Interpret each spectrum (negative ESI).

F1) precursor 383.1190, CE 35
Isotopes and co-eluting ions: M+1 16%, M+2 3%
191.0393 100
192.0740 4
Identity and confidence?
Ion formula probably C14H23O12-. Another ion of the same compound would help confirm this. It comes off at 13.5 min.

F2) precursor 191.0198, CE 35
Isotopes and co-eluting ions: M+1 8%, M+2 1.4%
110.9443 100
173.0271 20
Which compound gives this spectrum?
Ion formula probably C6H7O7-. A better scan would help confirm this. Some main peaks are unassigned, so the spectrum may be mixed. It comes off at 15.7 min.

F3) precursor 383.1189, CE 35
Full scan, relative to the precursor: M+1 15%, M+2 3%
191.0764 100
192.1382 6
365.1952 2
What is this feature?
Ion formula probably C14H23O12-. Another ion of the same compound would help confirm this. Some main peaks are unassigned, so the spectrum may be mixed. It comes off at 13.6 min.

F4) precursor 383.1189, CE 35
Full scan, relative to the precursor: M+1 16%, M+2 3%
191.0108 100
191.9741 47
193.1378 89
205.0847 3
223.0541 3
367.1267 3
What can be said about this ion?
Ion formula probably C14H23O12-. Another ion of the same compound would help confirm this. Some main peaks are unassigned, so the spectrum may be mixed. It comes off at 13.7 min.

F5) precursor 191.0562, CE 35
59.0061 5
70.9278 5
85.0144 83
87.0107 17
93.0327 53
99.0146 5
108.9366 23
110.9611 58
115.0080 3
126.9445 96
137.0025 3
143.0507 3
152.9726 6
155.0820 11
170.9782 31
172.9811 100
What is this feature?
Ion formula probably C7H11O6-. Some main peaks are unassigned, so the spectrum may be mixed. It comes off at 14.7 min.

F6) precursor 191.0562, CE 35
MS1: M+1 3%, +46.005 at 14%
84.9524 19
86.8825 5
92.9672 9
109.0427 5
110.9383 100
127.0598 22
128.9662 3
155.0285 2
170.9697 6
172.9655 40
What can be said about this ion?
Ion formula probably C7H11O6-. A better scan would help confirm this. Some main peaks are unassigned, so the spectrum may be mixed. It comes off at 15.0 min.

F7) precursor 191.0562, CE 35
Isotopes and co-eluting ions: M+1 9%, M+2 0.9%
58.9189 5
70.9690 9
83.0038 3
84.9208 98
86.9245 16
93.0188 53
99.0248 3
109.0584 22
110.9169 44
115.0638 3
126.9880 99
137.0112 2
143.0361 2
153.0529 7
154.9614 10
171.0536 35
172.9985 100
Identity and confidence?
Composition C7H11O6-; not identified further. A better scan would help confirm this. Some main peaks are unassigned, so the spectrum may be mixed. It comes off at 13.8 min.

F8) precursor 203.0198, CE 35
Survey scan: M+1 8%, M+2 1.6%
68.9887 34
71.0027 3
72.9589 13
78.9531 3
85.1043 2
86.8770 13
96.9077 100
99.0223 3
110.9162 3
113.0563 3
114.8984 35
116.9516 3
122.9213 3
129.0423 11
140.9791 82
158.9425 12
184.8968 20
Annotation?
Reads as inorganic or metal-containing ion. (p = 0.65). It comes off at 14.4 min.

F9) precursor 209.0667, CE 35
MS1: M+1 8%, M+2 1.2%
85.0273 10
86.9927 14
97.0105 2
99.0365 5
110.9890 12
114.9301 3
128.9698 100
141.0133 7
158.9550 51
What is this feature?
Ion formula probably C7H13O7-. Some main peaks are unassigned, so the spectrum may be mixed. It comes off at 14.0 min.

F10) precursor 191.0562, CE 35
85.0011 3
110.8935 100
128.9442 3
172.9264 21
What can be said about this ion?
Ion formula probably C7H11O6-. Some main peaks are unassigned, so the spectrum may be mixed. The spectrum may be mixed. It comes off at 16.1 min.

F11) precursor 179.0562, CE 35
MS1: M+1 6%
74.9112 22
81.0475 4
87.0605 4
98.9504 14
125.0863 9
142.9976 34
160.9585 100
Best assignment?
Ion formula probably C6H11O6-. Some main peaks are unassigned, so the spectrum may be mixed. It comes off at 13.8 min.

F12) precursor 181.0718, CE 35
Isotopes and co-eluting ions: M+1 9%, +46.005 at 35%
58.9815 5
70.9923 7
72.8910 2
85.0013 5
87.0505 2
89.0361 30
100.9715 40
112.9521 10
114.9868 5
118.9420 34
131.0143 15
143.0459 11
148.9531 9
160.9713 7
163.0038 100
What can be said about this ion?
Ion formula probably C6H13O6-. A better scan would help confirm this. Some main peaks are unassigned, so the spectrum may be mixed. It comes off at 16.0 min.

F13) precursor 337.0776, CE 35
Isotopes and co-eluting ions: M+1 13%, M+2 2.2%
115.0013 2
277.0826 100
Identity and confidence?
Ion formula probably C12H17O11-. A better scan would help confirm this. Some main peaks are unassigned, so the spectrum may be mixed. It comes off at 14.0 min.

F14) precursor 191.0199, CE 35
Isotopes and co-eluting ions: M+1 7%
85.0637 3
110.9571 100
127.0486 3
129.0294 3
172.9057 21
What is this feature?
Ion formula probably C6H7O7-. A better scan would help confirm this. Some main peaks are unassigned, so the spectrum may be mixed. It comes off at 15.3 min.

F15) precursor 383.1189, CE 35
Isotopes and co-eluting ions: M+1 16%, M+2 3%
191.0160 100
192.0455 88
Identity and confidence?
Ion formula probably C14H23O12-. Another ion of the same compound would help confirm this. Some main peaks are unassigned, so the spectrum may be mixed. It comes off at 13.6 min.

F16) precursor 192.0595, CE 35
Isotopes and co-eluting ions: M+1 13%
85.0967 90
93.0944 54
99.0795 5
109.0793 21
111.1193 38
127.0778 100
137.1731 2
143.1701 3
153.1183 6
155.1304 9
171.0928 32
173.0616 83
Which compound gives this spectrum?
Ion formula probably C7H11O6-. The selected precursor is its M+1 isotope peak. It comes off at 13.6 min.

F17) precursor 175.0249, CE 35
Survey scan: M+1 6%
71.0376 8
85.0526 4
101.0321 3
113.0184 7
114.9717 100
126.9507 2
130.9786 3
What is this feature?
Ion formula probably C6H7O6-. A better scan would help confirm this. Some main peaks are unassigned, so the spectrum may be mixed. It comes off at 14.0 min.

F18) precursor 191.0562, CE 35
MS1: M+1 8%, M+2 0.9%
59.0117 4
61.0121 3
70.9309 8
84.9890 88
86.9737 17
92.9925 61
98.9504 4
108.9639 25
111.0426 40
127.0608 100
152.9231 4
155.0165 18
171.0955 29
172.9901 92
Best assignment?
Ion formula probably C7H11O6-. A better scan would help confirm this. Some main peaks are unassigned, so the spectrum may be mixed. It comes off at 13.5 min.

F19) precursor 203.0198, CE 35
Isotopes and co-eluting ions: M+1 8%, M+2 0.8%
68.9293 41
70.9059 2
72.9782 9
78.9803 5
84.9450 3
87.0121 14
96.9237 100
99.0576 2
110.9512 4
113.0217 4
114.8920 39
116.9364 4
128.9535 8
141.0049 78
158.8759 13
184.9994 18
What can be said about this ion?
Reads as inorganic or metal-containing ion. (p = 0.65). It comes off at 14.7 min.

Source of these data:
Listed for the study as a whole: Petroselinum crispum, blank sample
Instrument: LTQ-FT (Thermo Fisher Scientific)
Run details: organism: Petroselinum crispum; treatment: greenhouse grown, 15N labeled; cultivar: Paramount; tissue: shoot
Project: LC-MS analysis of parsley
